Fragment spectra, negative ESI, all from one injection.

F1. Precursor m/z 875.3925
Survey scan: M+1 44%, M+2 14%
m/z 87.055 (I=21) <C3H7N2O->
m/z 93.044 (I=59) <C5H5N2->
m/z 95.024 (I=32) <C4H3N2O->
m/z 96.008 (I=25) <C4H2NO2->
m/z 99.019 (I=30) <C3H3N2O2->
m/z 108.055 (I=26) <C5H6N3->
m/z 110.023 (I=25) <C5H4NO2->
m/z 111.019 (I=20) <C4H3N2O2->
m/z 113.035 (I=42) <C4H5N2O2->
m/z 119.049 (I=19) <C8H7O->
m/z 127.050 (I=27) <C5H7N2O2->
m/z 130.086 (I=19) <C6H12NO2->
m/z 132.055 (I=21) <C7H6N3->
m/z 143.118 (I=24) <C7H15N2O->
m/z 175.062 (I=26) <C8H7N4O->
m/z 176.046 (I=19) <C8H6N3O2->
m/z 217.795 (I=100)
m/z 217.822 (I=76)
m/z 769.332 (I=27)
m/z 813.350 (I=83) <C41H49N8O10- loss of C2H6O2>
m/z 857.380 (I=88) <C43H53N8O11- loss of H2O>
m/z 875.386 (I=71) <C43H55N8O12- precursor>
Result: Best ion formula, uncertain: C43H55N8O12-. Confidence 0.54. Retention 5.2 min. Energy setting: 40.

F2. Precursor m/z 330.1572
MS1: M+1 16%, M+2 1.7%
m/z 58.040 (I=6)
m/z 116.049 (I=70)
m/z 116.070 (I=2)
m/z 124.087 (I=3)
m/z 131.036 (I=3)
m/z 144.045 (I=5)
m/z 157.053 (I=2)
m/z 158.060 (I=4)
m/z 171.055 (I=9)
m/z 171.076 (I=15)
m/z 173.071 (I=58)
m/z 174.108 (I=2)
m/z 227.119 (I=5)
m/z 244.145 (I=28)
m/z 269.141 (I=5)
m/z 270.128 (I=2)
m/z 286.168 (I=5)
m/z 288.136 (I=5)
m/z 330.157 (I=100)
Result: Unknown. Retention 5.2 min. Energy setting: 40.

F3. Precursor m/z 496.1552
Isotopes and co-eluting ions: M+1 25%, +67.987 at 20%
m/z 78.958 (I=26)
m/z 88.039 (I=11) <C3H6NO2->
m/z 128.034 (I=12) <C5H6NO3->
m/z 168.026 (I=58)
m/z 170.094 (I=9)
m/z 195.074 (I=16) <C7H12N2NaO3->
m/z 202.071 (I=17) <C8H12NO5->
m/z 218.174 (I=12) <C11H24NO3->
m/z 218.187 (I=12)
m/z 218.225 (I=11)
m/z 218.238 (I=8)
m/z 224.797 (I=18)
m/z 239.064 (I=12)
m/z 452.255 (I=10)
m/z 496.154 (I=100) <C19H27N3NaO11- precursor>
Result: Likely (anNAM)-Ae, CC(=O)NC1C2OCC(O2)C(O)C1OC(C)C(=O)NC(C)C(=O)NC(CCC(=O)O)C(=O)O or a close isomer (C19H29N3O11, [M+Na-2H]-). This ion alone may not settle the call. Confidence 0.73. Retention 5.2 min. Energy setting: 40.

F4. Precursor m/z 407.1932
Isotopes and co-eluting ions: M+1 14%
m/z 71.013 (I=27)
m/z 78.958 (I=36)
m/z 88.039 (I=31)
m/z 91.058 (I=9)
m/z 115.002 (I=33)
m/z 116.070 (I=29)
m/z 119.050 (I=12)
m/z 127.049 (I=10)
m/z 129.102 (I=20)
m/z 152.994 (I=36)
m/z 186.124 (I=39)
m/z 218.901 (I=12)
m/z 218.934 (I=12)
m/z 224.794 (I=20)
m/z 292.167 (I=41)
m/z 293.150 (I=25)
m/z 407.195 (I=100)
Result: Unknown. Retention 5.2 min. Energy setting: 40.

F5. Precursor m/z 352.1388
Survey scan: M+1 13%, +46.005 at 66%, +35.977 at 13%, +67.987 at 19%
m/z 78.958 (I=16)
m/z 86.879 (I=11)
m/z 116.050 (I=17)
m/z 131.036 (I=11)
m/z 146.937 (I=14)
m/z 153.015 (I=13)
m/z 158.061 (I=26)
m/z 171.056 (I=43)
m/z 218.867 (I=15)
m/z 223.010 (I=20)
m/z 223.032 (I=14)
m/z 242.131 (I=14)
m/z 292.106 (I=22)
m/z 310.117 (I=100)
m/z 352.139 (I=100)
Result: Unknown. Retention 5.2 min. Energy setting: 40.

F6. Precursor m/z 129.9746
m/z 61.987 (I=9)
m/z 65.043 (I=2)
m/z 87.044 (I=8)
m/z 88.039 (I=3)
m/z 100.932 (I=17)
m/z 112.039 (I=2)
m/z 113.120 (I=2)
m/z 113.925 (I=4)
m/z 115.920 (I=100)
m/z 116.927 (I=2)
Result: Likely inorganic or metal-containing ion. Confidence 0.80. The spectrum may be mixed. Retention 5.2 min. Energy setting: 40.

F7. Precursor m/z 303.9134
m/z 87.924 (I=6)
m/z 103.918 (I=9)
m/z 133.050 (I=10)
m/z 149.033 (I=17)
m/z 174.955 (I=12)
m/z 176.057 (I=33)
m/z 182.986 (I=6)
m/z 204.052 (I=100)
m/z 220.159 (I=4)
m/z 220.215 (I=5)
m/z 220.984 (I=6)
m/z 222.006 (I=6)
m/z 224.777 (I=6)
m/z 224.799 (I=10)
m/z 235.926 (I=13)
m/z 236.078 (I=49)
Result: Likely inorganic or metal-containing ion. This scan alone may not settle the call. Confidence 0.78. The spectrum may be mixed. Retention 5.2 min. Energy setting: 40.

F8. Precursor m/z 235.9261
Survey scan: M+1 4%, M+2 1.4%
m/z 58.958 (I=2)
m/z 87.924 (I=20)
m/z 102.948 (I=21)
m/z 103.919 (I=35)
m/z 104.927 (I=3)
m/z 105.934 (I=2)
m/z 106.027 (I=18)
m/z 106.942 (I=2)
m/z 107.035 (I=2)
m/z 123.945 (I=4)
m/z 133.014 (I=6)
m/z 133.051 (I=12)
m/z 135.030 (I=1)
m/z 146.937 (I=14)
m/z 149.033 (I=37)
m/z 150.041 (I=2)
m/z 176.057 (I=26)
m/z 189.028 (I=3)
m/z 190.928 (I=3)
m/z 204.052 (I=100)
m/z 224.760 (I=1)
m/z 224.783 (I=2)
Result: Probably not a sample metabolite as such: iron adduct ion, FeC4H4O8-. Confidence 0.63. Retention 5.2 min. Energy setting: 40.

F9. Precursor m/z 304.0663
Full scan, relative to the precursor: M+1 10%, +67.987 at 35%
m/z 83.061 (I=5) <C4H7N2->
m/z 87.925 (I=4)
m/z 103.919 (I=5)
m/z 106.027 (I=7) <C4H5NNaO->
m/z 115.946 (I=4)
m/z 146.960 (I=7)
m/z 149.033 (I=21)
m/z 154.991 (I=12)
m/z 171.943 (I=5)
m/z 174.956 (I=12)
m/z 176.057 (I=34)
m/z 204.052 (I=100) <C8H6N5O2->
m/z 235.927 (I=8)
m/z 236.079 (I=46) <C9H10N5O3- loss of CHNaO2>
Result: Tentatively Guanosine, Nc1nc2c(ncn2C2OC(CO)C(O)C2O)c(=O)[nH]1 or a related isomer (C10H13N5O5, [M+Na-2H]-). Likely class: Purine nucleosides. This ion alone may not settle the call. Confidence 0.58. Retention 5.2 min. Energy setting: 40.

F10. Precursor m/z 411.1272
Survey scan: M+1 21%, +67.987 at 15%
m/z 60.086 (I=6)
m/z 72.008 (I=30) <C2H2NO2->
m/z 74.023 (I=19) <C2H4NO2- glycinate>
m/z 78.958 (I=25)
m/z 100.003 (I=31) <C3H2NO3->
m/z 114.055 (I=8) <C5H8NO2->
m/z 118.050 (I=100) <C4H8NO3- (*NC(C(=O)O)C(C)O)>
m/z 144.029 (I=32) <C5H6NO4- (*C(=O)NC(C(=O)O)C(C)O)>
m/z 218.147 (I=48)
m/z 218.174 (I=24)
m/z 285.264 (I=7)
m/z 347.430 (I=7)
m/z 367.202 (I=15)
Result: Likely N6-Threonylcarbamoyladenosine, CC(O)C(NC(=O)Nc1ncnc2c1ncn2C1OC(CO)C(O)C1O)C(=O)O (C15H20N6O8, [M-H]-). Confidence 0.81. Retention 5.2 min. Energy setting: 40.
Candidates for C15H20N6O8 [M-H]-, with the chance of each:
  N6-Threonylcarbamoyladenosine, CC(O)C(NC(=O)Nc1ncnc2c1ncn2C1OC(CO)C(O)C1O)C(=O)O: 0.81
  something else: 0.19

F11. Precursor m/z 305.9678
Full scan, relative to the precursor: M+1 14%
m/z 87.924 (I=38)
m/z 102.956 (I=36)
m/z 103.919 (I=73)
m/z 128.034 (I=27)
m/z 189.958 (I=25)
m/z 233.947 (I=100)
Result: Likely inorganic or metal-containing ion. Confidence 0.80. Retention 5.2 min. Energy setting: 40.

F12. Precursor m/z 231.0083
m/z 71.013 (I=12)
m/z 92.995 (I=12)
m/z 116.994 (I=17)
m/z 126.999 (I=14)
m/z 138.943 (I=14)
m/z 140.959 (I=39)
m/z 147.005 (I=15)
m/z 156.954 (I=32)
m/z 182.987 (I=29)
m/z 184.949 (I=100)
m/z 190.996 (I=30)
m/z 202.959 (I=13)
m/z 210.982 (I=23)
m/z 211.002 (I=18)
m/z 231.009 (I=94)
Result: Likely inorganic or metal-containing ion. Confidence 0.80. The spectrum may be mixed. Retention 5.3 min. Energy setting: 40.

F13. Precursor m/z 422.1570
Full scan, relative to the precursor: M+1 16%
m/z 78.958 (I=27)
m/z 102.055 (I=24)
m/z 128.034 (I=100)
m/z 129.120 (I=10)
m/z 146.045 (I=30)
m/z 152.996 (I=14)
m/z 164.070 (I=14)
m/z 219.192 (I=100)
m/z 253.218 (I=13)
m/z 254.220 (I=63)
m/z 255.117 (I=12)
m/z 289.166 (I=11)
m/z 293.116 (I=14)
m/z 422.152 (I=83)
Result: Neutral losses: C5H7NO3 to 293.116. Retention 5.2 min. Energy setting: 40.

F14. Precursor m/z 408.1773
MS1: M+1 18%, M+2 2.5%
m/z 71.013 (I=15) <C3H3O2->
m/z 73.039 (I=4) <C2H5N2O->
m/z 78.958 (I=16)
m/z 88.039 (I=15) <C3H6NO2->
m/z 107.048 (I=3)
m/z 115.003 (I=21) <C4H3O4->
m/z 119.049 (I=4) <C8H7O->
m/z 129.102 (I=5) <C6H13N2O->
m/z 130.086 (I=3) <C6H12NO2->
m/z 132.029 (I=10) <C4H6NO4->
m/z 141.102 (I=4) <C7H13N2O->
m/z 152.992 (I=3)
m/z 167.081 (I=3) <C8H11N2O2->
m/z 184.108 (I=3) <C8H14N3O2->
m/z 186.124 (I=21) <C8H16N3O2->
m/z 219.084 (I=3)
m/z 221.241 (I=9)
m/z 275.140 (I=3) <C15H19N2O3->
m/z 292.167 (I=43) <C15H22N3O3->
m/z 293.151 (I=20) <C15H21N2O4->
m/z 364.189 (I=3) <C18H26N3O5- loss of CO2>
m/z 408.177 (I=100) <C19H26N3O7- precursor>
Result: Tentatively Tyr-Leu-Asp, CC(C)CC(NC(=O)C(N)Cc1ccc(O)cc1)C(=O)NC(CC(=O)O)C(=O)O or a related isomer (C19H27N3O7, [M-H]-). Confidence 0.51. Retention 5.2 min. Energy setting: 40.

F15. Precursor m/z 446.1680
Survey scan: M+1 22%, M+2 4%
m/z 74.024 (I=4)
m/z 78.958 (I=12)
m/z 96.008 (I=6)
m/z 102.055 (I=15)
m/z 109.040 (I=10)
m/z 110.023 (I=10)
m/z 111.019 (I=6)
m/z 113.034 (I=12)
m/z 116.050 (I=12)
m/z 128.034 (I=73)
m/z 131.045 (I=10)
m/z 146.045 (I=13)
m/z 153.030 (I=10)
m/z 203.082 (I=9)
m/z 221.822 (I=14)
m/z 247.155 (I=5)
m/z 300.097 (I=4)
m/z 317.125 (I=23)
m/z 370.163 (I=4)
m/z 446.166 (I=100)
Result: Neutral losses: C5H7NO3 to 317.125. Tentative formulas, best first: C18H29N3O8P- 0.22. Retention 5.3 min. Energy setting: 40.

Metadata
Source: Edwardsiella tarda
Mass spectrometer: Agilent 6470A
Sample metadata: strain: ATCC 15947; material: Bacterial cells; treatment: exogenous L-arginine; medium: M9 minimal medium; time: 5 h; chromatography: Normal phase; Agilent ZORBAX Eclipse Plus C18 (100 x 2.1 mm, 3.5 µm)
Project: Impact of Exogenous Arginine Addition on the Bacterial Metabolome
